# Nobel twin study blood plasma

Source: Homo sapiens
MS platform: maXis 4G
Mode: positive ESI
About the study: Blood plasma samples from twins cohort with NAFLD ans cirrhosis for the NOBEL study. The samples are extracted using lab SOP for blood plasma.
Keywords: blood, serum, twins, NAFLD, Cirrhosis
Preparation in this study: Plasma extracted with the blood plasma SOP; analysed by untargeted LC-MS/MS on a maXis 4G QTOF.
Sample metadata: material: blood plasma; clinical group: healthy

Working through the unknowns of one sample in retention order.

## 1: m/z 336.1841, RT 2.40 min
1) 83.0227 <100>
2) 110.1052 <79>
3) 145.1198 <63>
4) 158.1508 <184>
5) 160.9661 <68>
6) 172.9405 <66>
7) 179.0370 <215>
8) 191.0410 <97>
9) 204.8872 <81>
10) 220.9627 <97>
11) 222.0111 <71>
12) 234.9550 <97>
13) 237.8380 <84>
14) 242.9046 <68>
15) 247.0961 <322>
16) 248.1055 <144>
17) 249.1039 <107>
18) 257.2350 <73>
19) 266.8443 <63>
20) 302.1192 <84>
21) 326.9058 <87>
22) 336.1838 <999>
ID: Ion formula C18H27ClN3O+; adduct and structure open.

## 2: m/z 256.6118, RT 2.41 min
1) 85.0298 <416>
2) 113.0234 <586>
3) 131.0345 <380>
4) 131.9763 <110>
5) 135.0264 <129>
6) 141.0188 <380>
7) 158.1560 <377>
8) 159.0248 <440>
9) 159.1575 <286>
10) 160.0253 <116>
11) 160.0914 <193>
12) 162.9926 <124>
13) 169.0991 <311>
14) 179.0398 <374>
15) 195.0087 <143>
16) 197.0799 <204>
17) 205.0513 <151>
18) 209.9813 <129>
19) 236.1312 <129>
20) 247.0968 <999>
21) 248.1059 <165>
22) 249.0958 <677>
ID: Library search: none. No formula scored well.

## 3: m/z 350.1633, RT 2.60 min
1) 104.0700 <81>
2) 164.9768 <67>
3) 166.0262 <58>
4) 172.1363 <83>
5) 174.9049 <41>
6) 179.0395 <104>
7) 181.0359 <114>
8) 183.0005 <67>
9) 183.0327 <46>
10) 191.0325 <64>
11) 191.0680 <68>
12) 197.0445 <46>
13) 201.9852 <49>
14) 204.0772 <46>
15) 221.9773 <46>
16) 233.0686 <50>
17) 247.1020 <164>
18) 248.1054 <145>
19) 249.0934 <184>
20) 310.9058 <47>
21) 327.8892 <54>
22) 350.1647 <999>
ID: Ion formula C18H25ClN3O2+; adduct and structure open. A better scan would help confirm this.

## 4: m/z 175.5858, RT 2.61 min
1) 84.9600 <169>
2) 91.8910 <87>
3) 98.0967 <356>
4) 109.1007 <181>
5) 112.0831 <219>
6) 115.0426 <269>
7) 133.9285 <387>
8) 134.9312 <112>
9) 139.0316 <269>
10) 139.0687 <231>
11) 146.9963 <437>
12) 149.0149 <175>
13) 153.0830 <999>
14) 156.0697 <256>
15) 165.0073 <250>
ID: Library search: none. No formula scored well.

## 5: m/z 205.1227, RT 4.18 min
1) 84.9626 <46>
2) 91.0558 <31>
3) 107.0493 <196> = C7H7O+ loss of C6H10O
4) 115.0550 <49> = C9H7+ loss of C4H10O2
5) 117.0697 <132> = C9H9+ loss of C4H8O2
6) 119.0875 <37>
7) 132.0902 <49>
8) 147.0778 <51>
9) 159.1169 <999> = C12H15+ loss of CH2O2
10) 160.1183 <94>
11) 163.0748 <921> = C10H11O2+ loss of C3H6
12) 163.1136 <71>
13) 164.0816 <94>
14) 177.0913 <111> = C11H13O2+ loss of C2H4
15) 178.0983 <49>
16) 205.1234 <769> = C13H17O2+ (precursor)
ID: Tentatively 2-Hydroxyibuprofen, CC(C(=O)O)c1ccc(CC(C)(C)O)cc1 (C13H18O3, [M+H-H2O]+). Likely class: Phenylpropanoic acids.
Possible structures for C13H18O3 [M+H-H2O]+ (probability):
- 0.67 2-Hydroxyibuprofen, CC(C(=O)O)c1ccc(CC(C)(C)O)cc1
- 0.03 1-Hydroxyibuprofen, CC(C(=O)O)c1ccc(C(O)C(C)C)cc1
- 0.30 other

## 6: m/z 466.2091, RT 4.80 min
1) 140.0553 <163>
2) 168.0673 <105> = C11H8N2+•
3) 190.0681 <124>
4) 205.0766 <201> = C14H9N2+
5) 207.0904 <897>
6) 221.0974 <113>
7) 235.0985 <999> = C14H11N4+
8) 236.0935 <110> = C13H10N5+
9) 242.8466 <102>
10) 251.1168 <135>
11) 266.0729 <108>
12) 278.1445 <132>
13) 306.1747 <215>
14) 321.1291 <113>
15) 334.1160 <119> = C15H12N9O+
16) 352.1769 <155> = C17H20N8O+•
17) 375.9753 <121>
18) 378.9966 <102>
19) 412.6707 <110>
20) 414.3075 <113>
21) 448.1913 <179>
22) 449.2085 <155> = C25H23N9+•
ID: Best ion formula, uncertain: C25H24N9O+.
Possible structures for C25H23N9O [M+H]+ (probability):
- 0.21 CC(C)(C)Cc1nc2c(C#N)n[nH]c(=O)c2n1Cc1ccc(-c2ccccc2-c2nn[nH]n2)cc1
- 0.09 CC(C)(C)Cc1nc2c(C#N)n[nH]c(=O)c2n1Cc1ccccc1-c1ccccc1-c1nn[nH]n1
- 0.70 other

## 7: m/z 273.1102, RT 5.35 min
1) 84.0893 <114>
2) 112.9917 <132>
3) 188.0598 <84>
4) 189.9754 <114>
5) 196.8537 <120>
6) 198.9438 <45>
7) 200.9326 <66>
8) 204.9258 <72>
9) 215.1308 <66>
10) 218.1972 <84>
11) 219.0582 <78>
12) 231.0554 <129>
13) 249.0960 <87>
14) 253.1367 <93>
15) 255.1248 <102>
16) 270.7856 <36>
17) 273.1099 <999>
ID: Best ion formula, uncertain: C14H18NaO4+. This ion alone may not settle the call.

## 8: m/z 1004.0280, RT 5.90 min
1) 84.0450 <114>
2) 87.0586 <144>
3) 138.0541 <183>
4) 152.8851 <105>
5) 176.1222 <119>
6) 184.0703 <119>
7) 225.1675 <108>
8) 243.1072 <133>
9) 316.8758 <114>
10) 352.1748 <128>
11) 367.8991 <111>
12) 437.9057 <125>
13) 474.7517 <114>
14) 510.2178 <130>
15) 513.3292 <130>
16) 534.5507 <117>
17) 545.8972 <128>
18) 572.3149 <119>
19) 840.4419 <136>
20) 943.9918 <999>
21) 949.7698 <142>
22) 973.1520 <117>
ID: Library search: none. No formula scored well.

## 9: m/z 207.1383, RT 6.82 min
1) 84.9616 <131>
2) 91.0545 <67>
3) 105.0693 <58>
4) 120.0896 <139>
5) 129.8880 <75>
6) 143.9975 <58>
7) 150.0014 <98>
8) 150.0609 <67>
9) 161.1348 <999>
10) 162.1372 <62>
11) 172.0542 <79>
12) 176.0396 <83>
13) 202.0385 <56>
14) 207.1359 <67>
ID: Ion formula C13H19O2+; adduct and structure open.

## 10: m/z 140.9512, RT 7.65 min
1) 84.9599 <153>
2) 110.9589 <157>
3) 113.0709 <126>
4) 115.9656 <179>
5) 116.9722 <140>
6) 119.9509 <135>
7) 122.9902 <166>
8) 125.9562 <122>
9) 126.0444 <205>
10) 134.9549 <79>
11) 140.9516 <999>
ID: Likely inorganic or metal-containing ion.

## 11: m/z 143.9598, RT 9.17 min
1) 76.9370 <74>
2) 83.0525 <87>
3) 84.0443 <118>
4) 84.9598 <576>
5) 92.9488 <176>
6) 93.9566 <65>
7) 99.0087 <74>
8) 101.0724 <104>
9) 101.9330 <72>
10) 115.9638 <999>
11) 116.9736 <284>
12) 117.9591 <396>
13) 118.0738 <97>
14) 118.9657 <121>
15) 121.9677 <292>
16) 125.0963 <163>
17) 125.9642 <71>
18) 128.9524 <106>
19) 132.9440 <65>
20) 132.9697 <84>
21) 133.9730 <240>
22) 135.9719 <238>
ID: Likely inorganic or metal-containing ion.

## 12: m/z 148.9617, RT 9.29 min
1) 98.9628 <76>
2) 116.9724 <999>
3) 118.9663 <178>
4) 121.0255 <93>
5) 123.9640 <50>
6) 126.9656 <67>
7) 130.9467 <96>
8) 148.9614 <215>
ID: Best ion formula, uncertain: CH3NaO5P+. A better scan would help confirm this.

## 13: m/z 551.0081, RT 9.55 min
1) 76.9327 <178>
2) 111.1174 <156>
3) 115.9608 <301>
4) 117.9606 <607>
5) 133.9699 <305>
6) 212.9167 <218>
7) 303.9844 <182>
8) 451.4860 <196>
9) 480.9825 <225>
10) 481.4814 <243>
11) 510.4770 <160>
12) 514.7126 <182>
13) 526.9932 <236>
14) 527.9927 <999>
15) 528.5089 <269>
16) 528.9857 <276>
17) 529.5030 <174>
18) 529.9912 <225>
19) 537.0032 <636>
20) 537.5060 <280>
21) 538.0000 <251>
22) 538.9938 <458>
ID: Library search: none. No formula scored well.

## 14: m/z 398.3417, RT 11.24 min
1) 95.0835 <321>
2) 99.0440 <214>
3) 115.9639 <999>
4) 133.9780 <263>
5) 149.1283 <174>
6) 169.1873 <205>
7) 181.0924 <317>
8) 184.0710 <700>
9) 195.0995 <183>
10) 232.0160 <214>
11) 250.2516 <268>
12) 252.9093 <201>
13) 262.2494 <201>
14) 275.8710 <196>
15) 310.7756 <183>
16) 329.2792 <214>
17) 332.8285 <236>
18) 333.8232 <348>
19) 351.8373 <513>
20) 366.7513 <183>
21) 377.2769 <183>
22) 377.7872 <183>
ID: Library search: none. No formula scored well.

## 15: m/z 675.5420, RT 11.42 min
1) 86.0957 <36>
2) 125.0003 <70> = C2H6O4P+
3) 136.1231 <34>
4) 175.1353 <39>
5) 184.0749 <999> = C12H10NO+
6) 185.0770 <113>
7) 204.1931 <33>
8) 355.9377 <31>
ID: Likely the lipid SM 32:1;O2 (C37H75N2O6P, [M+H]+).

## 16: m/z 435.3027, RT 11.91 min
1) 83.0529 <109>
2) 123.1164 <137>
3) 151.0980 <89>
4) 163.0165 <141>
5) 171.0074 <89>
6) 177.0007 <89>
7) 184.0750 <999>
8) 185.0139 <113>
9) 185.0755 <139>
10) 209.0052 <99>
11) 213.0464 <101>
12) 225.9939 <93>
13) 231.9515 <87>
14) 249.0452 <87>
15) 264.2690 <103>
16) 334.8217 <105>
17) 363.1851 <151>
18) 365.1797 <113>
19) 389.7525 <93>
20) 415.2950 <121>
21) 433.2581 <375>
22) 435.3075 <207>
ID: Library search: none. No formula scored well. Precursor loses HF to 415.2950.

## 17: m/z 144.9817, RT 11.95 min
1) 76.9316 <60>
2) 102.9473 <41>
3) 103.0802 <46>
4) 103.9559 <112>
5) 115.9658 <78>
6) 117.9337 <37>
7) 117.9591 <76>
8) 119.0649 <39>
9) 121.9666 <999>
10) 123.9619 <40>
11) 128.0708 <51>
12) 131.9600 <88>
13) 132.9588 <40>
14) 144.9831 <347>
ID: Likely inorganic or metal-containing ion.

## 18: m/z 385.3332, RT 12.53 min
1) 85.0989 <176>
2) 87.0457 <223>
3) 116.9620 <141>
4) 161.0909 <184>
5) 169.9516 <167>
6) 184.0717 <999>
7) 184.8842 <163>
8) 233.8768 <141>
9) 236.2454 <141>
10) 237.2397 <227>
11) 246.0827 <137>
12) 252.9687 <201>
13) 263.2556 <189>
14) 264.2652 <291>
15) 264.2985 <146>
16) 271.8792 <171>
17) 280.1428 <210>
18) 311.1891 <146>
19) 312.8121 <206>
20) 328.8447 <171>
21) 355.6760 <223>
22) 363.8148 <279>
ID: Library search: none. No formula scored well.

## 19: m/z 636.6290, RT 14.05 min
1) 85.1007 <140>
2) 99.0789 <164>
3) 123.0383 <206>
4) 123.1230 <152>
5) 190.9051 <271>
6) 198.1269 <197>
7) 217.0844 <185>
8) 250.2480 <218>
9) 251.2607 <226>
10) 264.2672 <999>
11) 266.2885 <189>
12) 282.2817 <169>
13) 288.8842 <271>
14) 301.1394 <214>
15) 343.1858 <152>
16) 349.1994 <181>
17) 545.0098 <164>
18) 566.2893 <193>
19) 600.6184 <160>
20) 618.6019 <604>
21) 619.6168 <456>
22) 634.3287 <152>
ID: C41H82NO3+; most likely C41H81NO3 as [M+H]+. No structure assigned. Much of the strong signal is not assigned to this ion.

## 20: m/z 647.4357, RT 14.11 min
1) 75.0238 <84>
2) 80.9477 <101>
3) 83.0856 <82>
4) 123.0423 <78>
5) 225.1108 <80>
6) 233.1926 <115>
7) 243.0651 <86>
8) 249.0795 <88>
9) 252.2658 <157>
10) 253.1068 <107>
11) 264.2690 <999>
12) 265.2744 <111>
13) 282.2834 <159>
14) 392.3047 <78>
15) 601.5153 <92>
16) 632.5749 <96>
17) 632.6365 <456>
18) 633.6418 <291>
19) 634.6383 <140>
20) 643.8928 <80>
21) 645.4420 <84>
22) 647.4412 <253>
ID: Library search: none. No formula scored well.

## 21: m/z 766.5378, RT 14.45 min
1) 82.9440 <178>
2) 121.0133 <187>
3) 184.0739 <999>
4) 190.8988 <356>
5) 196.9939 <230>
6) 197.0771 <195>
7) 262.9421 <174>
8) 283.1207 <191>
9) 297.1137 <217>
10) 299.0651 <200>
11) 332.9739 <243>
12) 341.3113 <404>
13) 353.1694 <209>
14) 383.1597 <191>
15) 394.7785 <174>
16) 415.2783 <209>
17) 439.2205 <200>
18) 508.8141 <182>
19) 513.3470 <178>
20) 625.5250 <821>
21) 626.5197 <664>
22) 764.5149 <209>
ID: Best ion formula, uncertain: C43H77NO8P+.

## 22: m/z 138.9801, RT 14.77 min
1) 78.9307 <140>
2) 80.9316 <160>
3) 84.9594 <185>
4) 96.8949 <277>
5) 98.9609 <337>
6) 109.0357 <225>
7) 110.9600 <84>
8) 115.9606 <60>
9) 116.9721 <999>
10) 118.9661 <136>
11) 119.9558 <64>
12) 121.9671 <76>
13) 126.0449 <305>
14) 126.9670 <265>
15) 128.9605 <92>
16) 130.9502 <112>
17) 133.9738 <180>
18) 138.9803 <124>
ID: Likely inorganic or metal-containing ion.

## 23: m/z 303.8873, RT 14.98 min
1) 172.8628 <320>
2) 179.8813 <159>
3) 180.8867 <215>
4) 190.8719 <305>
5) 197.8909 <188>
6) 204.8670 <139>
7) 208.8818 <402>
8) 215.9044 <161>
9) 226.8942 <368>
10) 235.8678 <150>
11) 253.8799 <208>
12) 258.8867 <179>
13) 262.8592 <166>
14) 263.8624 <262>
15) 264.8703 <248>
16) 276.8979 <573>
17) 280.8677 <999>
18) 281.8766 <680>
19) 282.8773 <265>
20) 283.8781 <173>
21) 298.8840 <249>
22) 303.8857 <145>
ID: Likely inorganic or metal-containing ion.

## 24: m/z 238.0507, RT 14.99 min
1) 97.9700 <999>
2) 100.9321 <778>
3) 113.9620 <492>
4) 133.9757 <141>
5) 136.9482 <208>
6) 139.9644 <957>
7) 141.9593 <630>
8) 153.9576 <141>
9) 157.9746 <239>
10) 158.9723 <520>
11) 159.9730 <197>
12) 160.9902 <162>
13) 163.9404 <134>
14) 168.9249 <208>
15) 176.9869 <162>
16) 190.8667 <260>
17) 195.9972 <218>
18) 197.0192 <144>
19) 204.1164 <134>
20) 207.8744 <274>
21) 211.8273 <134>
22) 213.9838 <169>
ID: Likely inorganic or metal-containing ion.
